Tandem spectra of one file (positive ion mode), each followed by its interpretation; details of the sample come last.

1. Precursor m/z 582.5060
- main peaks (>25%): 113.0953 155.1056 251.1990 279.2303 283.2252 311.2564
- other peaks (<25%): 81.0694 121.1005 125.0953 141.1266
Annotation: Tentative composition C35H68NO5+. Retention 13.4 min.
Assigned peaks: 81.0694 C6H9+ | 113.0953 C7H13O+ | 121.1005 C9H13+ | 125.0953 C8H13O+ | 141.1266 C9H17O+ | 155.1056 C9H15O2+ | 251.1990 C16H27O2+ | 279.2303 C18H31O2+ | 283.2252 C17H31O3+ | 311.2564 C19H35O3+

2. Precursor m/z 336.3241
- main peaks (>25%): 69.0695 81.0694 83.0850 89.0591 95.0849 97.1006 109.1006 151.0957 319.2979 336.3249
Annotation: A weak lead: FA 22:2 amide, C22H41NO, [M+H]+. (p = 0.61). Retention 13.4 min.
Assigned peaks: 69.0695 C5H9+ | 81.0694 C6H9+ | 83.0850 C6H11+ | 95.0849 C7H11+ | 97.1006 C7H13+ | 109.1006 C8H13+ | 319.2979 C22H39O+ (loss of NH3) | 336.3249 C22H42NO+ precursor

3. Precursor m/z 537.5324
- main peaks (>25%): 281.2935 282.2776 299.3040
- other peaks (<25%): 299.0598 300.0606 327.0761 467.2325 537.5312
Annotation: Likely N-[2-(hexadecanoylamino)ethyl]hexadecanamide, CCCCCCCCCCCCCCCC(=O)NCCNC(=O)CCCCCCCCCCCCCCC or a close isomer (C34H68N2O2, [M+H]+). Likely class: Fatty Acyls. (p = 0.73). Retention 13.4 min.
Ranked candidates for C34H68N2O2 [M+H]+: N-[2-(hexadecanoylamino)ethyl]hexadecanamide, CCCCCCCCCCCCCCCC(=O)NCCNC(=O)CCCCCCCCCCCCCCC (73%) | 2-hexyl-N-[2-(2-hexyldecanoylamino)ethyl]decanamide, CCCCCCCCC(CCCCCC)C(=O)NCCNC(=O)C(CCCCCC)CCCCCCCC (4%) | other (23%)
Assigned peaks: 281.2935 C18H37N2+ | 282.2776 C18H36NO+ | 299.3040 C18H39N2O+ | 537.5312 C34H69N2O2+ precursor

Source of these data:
Listed for the study as a whole: environmental samples, Synechococcus
MS platform: Q Exactive Plus
Preparation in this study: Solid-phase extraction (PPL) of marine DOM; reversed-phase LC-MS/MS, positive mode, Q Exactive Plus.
Method: positive mode MS2, Q Exactive Plus
Material: algal extract
Study: DOM Inter-Laboratory-LCMS-2021-Lab030
MassIVE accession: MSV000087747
